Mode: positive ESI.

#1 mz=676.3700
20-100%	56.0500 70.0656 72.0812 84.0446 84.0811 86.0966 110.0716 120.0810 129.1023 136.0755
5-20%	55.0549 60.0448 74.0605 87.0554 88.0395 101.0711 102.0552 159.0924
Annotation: Small ions: 159.0924 C10H11N2+, 136.0755 C8H10NO+, 129.1023 C6H13N2O+, 120.0810 C8H10N+, 110.0716 C5H8N3+, 102.0552 C4H8NO2+, 101.0711 C4H9N2O+, 88.0395 C3H6NO2+, 87.0554 C3H7N2O+, 86.0966 C5H12N+, 84.0811 C5H10N+, 84.0446 C4H6NO+, 74.0605 C3H8NO+, 72.0812 C4H10N+, 70.0656 C4H8N+, 60.0448 C2H6NO+, 56.0500 C3H6N+, 55.0549 C4H7+. Possible markers: 136.0755 (tyrosine immonium), 120.0810 (phenylalanine immonium), 110.0716 (histidine immonium). No confident formula. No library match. RT = 280 s

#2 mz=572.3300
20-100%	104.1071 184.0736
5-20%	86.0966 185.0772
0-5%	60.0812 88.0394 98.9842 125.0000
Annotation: Small ions: 104.1071 C5H14NO+, 86.0966 C5H12N+. Possible markers: 104.1071 (choline). No confident formula. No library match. RT = 376 s

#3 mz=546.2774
20-100%	104.1071 [C5H14NO+] 146.9818 459.2468
5-20%	86.0963 [C5H12N+] 105.1106 120.9662 184.0737 207.9984 339.2904 441.2372 473.2006 [C20H31N3O10+•] 486.2694 [C22H38N4O8+•]
0-5%	69.0702 85.0285 95.0858 195.0030 340.2938 487.2720
Annotation: Tentative composition C23H40N5O10+. This spectrum alone may not be enough to confirm it. RT = 387 s

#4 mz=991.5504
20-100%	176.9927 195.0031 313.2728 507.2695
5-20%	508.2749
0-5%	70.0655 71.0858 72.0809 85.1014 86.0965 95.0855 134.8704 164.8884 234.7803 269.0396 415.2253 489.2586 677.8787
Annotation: The ion is C44H90NaO18P2+. RT = 397 s

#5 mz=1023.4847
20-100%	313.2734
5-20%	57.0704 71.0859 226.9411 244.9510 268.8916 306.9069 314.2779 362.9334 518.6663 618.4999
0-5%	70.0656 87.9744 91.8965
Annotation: Small ions: 71.0859 C5H11+, 57.0704 C4H9+. No confident formula. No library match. RT = 398 s

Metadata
Sample origin: Mus musculus
MS platform: Q Exactive
Material: esophagus
Extract: methanol-water (1:1)
Method: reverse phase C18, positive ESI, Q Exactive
Study: ABX 3D Mouse Plates 1-16
Repository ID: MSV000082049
